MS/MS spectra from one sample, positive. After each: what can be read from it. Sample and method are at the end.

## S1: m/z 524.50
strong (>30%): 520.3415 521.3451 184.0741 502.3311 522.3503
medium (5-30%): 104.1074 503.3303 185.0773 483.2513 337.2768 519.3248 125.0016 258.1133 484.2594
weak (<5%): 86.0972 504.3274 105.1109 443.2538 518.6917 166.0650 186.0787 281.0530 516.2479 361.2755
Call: Likely siloxane background ion. This scan alone may not settle the call. Observed at 16.9 min.

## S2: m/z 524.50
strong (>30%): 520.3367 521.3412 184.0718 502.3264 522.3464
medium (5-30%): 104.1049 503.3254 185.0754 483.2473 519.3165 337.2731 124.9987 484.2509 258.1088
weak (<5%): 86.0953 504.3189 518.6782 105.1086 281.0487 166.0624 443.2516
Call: Likely siloxane background ion. This scan alone may not settle the call. Observed at 17.0 min.

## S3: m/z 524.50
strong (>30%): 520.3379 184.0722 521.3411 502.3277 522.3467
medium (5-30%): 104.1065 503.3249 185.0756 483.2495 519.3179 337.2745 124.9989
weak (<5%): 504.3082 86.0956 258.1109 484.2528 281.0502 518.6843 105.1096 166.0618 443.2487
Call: Likely siloxane background ion. This scan alone may not settle the call. Observed at 17.0 min.

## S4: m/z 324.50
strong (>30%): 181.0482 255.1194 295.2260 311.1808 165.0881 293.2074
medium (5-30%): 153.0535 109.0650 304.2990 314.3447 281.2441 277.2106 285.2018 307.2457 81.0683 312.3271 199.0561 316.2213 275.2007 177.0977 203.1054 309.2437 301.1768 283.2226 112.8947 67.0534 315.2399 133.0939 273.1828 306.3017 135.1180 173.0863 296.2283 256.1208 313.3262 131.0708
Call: Likely siloxane background ion. This scan alone may not settle the call. Observed at 16.9 min.

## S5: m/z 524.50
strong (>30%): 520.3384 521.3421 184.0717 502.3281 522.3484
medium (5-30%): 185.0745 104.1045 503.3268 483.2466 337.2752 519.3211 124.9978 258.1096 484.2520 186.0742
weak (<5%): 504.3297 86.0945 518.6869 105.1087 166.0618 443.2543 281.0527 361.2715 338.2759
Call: Likely siloxane background ion. This scan alone may not settle the call. Observed at 16.9 min.

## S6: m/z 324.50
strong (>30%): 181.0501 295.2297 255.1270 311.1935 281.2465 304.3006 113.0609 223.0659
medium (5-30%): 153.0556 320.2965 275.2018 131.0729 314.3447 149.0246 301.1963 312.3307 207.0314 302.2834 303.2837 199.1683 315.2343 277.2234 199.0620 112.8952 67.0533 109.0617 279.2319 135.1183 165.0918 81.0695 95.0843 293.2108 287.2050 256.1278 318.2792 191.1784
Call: Likely siloxane background ion. This scan alone may not settle the call. Observed at 16.9 min.

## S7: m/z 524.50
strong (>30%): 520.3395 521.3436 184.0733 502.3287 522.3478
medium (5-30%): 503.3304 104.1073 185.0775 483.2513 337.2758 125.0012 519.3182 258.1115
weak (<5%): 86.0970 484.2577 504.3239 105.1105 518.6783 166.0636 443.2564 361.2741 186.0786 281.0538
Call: Likely siloxane background ion. This scan alone may not settle the call. Observed at 16.9 min.

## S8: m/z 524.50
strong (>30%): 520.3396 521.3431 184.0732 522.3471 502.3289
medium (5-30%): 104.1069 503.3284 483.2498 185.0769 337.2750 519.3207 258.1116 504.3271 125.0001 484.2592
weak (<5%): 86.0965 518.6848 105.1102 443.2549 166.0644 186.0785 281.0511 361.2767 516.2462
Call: Likely siloxane background ion. This scan alone may not settle the call. Observed at 16.9 min.

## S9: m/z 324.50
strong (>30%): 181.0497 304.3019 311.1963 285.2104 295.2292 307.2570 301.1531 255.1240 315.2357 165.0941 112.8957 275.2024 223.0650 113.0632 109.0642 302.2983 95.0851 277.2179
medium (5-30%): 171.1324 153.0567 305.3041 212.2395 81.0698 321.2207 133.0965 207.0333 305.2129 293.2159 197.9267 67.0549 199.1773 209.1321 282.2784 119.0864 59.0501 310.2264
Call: Likely siloxane background ion. This scan alone may not settle the call. Observed at 17.0 min.

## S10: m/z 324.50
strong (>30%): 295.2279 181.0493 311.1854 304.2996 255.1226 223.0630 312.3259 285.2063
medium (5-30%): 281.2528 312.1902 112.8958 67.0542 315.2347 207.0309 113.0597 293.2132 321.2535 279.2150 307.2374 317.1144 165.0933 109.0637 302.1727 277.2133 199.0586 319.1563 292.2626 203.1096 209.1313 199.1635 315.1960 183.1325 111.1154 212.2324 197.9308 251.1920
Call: Likely siloxane background ion. This scan alone may not settle the call. Observed at 17.0 min.

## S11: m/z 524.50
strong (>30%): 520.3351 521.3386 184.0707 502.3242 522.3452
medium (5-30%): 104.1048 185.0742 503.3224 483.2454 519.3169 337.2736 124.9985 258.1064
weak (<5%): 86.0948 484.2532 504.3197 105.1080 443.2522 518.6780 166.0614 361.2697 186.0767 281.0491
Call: Likely siloxane background ion. This scan alone may not settle the call. Observed at 16.9 min.

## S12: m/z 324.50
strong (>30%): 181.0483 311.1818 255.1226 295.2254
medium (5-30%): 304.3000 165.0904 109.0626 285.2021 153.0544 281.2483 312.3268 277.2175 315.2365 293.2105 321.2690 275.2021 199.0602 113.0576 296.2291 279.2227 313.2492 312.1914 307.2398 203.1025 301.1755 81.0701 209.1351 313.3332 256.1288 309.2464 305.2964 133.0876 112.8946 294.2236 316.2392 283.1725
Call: Likely siloxane background ion. This scan alone may not settle the call. Observed at 16.9 min.

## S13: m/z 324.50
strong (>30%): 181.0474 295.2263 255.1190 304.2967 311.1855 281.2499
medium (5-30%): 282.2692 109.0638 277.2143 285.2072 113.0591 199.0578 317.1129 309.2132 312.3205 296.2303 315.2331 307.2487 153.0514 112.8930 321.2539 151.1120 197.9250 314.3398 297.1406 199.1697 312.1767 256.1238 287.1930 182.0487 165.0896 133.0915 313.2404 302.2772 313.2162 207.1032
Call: Likely siloxane background ion. This scan alone may not settle the call. Observed at 16.9 min.

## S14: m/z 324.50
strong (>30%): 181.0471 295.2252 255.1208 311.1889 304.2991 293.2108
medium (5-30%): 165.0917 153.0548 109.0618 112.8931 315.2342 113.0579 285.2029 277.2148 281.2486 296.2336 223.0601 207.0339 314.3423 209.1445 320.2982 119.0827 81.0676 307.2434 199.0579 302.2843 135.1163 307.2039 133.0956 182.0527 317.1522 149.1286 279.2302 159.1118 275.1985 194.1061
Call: Likely siloxane background ion. This scan alone may not settle the call. Observed at 16.9 min.

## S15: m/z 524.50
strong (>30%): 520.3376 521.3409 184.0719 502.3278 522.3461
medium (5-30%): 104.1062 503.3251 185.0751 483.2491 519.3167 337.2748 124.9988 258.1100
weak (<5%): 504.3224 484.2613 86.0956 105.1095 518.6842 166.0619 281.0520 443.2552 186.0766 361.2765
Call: Likely siloxane background ion. This scan alone may not settle the call. Observed at 16.9 min.

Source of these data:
Organism: Homo sapiens
Instrument: TripleTOF 5600+
Clinical group: NASH with hepatocellular carcinoma
Material: serum
Method: SWATH positive mode
Title: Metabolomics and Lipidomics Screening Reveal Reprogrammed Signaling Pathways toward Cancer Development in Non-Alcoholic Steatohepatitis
Tags: NASH, HCC, Cancer, Metabolomics
Accession: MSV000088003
